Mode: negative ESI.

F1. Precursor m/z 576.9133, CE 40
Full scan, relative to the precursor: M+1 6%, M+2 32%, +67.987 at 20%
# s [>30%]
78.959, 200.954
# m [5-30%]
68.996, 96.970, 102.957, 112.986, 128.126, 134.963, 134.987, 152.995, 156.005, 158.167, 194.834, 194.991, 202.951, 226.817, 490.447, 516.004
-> Reads as inorganic or metal-containing ion. RT = 660 s

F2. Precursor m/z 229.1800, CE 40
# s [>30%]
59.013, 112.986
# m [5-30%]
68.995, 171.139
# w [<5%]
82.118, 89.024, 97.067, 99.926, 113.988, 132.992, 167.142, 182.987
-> Unassigned. The spectrum may be mixed. RT = 654 s

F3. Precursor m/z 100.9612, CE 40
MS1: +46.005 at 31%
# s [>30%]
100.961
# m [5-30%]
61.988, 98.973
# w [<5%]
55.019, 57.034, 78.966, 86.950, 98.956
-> Unassigned. RT = 649 s

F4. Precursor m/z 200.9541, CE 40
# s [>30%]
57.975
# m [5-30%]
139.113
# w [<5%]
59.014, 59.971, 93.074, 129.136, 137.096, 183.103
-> Reads as inorganic or metal-containing ion. The spectrum may be mixed. RT = 655 s

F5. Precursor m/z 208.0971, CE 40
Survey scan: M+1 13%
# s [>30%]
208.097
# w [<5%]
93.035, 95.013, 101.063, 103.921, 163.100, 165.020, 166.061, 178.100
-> Ion C11H14NO3-, likely [M-H]- of C11H15NO3; structure open. RT = 650 s

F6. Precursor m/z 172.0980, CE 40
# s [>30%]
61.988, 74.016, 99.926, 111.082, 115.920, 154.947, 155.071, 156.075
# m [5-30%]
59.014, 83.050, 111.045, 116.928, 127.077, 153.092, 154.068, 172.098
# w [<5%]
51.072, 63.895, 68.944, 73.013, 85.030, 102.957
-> Precursor loses NH3 to 155.071. The spectrum may be mixed. RT = 650 s

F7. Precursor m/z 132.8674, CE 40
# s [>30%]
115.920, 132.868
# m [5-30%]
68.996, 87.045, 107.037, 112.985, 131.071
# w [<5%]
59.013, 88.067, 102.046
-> Unassigned. The spectrum may be mixed. RT = 648 s

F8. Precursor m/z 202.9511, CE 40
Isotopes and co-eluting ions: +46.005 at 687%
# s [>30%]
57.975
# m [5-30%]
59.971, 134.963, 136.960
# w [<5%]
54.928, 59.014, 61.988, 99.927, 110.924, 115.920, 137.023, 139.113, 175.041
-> Reads as inorganic or metal-containing ion. RT = 657 s

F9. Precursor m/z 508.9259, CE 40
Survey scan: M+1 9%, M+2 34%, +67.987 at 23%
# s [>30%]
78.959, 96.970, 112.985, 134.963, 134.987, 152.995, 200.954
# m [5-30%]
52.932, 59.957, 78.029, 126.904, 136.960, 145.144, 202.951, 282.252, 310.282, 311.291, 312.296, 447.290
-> Reads as inorganic or metal-containing ion. RT = 660 s

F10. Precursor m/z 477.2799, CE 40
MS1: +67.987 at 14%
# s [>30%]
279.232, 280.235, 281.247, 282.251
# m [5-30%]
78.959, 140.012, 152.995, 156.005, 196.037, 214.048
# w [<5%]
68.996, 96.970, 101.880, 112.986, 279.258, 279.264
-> Tentative composition C23H43NO7P-. The selected precursor is its M+1 isotope peak. RT = 644 s

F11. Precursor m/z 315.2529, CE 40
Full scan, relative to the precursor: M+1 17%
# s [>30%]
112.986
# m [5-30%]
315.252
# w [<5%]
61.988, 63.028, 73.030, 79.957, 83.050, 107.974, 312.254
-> Tentative composition C18H35O4-. Much of the strong signal is not assigned to this ion. RT = 652 s

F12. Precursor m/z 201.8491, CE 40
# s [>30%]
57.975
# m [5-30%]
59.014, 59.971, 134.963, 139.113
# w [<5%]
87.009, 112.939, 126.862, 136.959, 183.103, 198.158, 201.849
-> Reads as inorganic or metal-containing ion. RT = 656 s

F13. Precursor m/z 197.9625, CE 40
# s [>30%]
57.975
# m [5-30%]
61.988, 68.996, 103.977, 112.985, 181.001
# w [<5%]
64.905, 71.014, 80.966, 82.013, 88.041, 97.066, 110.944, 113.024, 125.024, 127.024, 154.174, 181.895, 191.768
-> Reads as inorganic or metal-containing ion. RT = 645 s

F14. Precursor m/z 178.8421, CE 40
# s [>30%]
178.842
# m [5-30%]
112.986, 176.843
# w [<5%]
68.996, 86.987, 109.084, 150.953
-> Reads as inorganic or metal-containing ion. RT = 648 s

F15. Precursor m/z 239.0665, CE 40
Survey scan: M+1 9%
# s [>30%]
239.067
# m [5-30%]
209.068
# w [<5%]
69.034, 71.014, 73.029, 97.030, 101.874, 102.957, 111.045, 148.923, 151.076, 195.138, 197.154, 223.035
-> Ion C10H11N2O5-, likely [M-H]- of C10H12N2O5; structure open. RT = 655 s

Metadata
Organism: Caenorhabditis elegans
Method: negative mode
Treatment: heat shock
Fraction: 4-4.5 min
Sample metadata: fractionation: fraction 4-4.5 min
Dataset: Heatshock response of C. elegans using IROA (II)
